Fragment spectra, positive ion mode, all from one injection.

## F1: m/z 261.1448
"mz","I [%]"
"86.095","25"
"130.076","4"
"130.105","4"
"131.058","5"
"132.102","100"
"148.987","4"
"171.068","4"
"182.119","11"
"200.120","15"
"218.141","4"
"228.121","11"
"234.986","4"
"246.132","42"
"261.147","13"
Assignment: Ion C11H21N2O5+, likely [M+H]+ of C11H20N2O5; structure open. Class: Carboxylic acids and derivatives. This scan alone may not settle the call. (p = 0.88). RT 27 s.
Possible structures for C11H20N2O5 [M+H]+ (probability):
- gamma-Glutamylleucine, CC(C)CC(NC(=O)CCC(N)C(=O)O)C(=O)O: 0.17
- gamma-Glu-Ile, CCC(C)C(NC(=O)CCC(N)C(=O)O)C(=O)O: 0.07
- 2-[[(4S)-4-amino-4-carboxybutanoyl]amino]hexanoic acid, CCCCC(NC(=O)CCC(N)C(=O)O)C(=O)O: 0.04
- Glu-Leu, CC(C)CC(NC(=O)C(N)CCC(=O)O)C(=O)O: 0.03
- other: 0.69
Peak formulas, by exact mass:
- 86.095: C5H12N+
- 131.058: C8H7N2+
- 132.102: C6H14NO2+

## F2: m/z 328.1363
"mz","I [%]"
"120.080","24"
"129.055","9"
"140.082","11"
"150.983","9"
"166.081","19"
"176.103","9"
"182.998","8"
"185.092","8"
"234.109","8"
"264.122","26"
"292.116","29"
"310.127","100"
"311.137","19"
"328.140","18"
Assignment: Ion C15H22NO7+, likely [M+H]+ of C15H21NO7; structure open. This scan alone may not settle the call. (p = 0.74). RT 48 s.
Peak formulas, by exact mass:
- 120.080: C8H10N+
- 129.055: C6H9O3+
- 264.122: C14H18NO4+ (CH2O2 + H2O lost)
- 292.116: C15H18NO5+ (2 H2O lost)
- 310.127: C15H20NO6+ (H2O lost)
- 328.140: C15H22NO7+ precursor

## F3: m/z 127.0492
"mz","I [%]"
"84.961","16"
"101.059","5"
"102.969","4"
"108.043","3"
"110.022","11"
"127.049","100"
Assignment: Composition C5H7N2O2+; not identified further. This scan alone may not settle the call. RT 40 s.

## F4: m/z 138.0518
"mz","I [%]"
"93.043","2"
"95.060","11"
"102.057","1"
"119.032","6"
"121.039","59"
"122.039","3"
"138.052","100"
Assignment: Ion formula probably C5H9NNaO2+. This ion alone may not settle the call. RT 17 s.

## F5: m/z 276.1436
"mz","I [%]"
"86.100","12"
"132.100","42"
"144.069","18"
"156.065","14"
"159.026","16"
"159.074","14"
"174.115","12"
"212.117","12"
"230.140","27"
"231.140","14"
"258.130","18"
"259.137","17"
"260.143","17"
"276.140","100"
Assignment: Ion formula probably C12H22NO6+. RT 40 s.

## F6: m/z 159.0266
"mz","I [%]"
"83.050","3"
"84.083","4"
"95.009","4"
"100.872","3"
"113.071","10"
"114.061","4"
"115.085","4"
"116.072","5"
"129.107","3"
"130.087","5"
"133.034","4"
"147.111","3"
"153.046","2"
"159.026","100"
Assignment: Neutral losses: CH2O2 + H2O to 95.009. Formula: undetermined. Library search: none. RT 19 s.

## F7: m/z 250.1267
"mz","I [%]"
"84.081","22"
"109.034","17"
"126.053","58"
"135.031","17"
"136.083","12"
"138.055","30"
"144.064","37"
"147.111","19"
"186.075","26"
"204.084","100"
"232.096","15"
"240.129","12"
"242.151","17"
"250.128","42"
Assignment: Tentatively CCOC1OC(CO)C(O)C(O)C1NC(C)=O (C10H19NO6, [M+H]+). Class: Organooxygen compounds. This scan alone may not settle the call. (p = 0.61). RT 92 s.
Possible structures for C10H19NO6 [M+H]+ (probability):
- CCOC1OC(CO)C(O)C(O)C1NC(C)=O: 0.61
- COC1OC(CO)C(O)C(OC)C1NC(C)=O: 0.03
- other: 0.36
Peak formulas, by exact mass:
- 84.081: C5H10N+
- 126.053: C6H8NO2+
- 138.055: C7H8NO2+
- 144.064: C6H10NO3+
- 186.075: C8H12NO4+ (C2H8O2 lost)
- 204.084: C8H14NO5+ (C2H6O lost)
- 250.128: C10H20NO6+ precursor

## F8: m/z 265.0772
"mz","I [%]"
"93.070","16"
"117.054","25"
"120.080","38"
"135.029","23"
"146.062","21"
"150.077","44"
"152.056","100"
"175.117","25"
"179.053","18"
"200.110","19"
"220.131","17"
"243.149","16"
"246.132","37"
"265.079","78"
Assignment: Ion C10H14N2NaO5+, likely [M+Na]+ of C10H14N2O5; structure open. This ion alone may not settle the call. (p = 0.74). RT 89 s.
Peak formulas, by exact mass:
- 93.070: C7H9+
- 117.054: C5H9O3+
- 120.080: C8H10N+
- 135.029: C4H7O5+
- 150.077: C5H12NO4+
- 152.056: C4H10NO5+
- 265.079: C10H14N2NaO5+ precursor

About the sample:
Sample origin: Mus musculus
MS platform: maXis
Treatment: high-fat diet
Strain: FVB
Antibiotics: none
Material: feces
Extract: ethanol-water (9:1)
Genotype: Iga knockout
Health: FVB, NASH driven HCC, no IgA
Time: 5 months
Method: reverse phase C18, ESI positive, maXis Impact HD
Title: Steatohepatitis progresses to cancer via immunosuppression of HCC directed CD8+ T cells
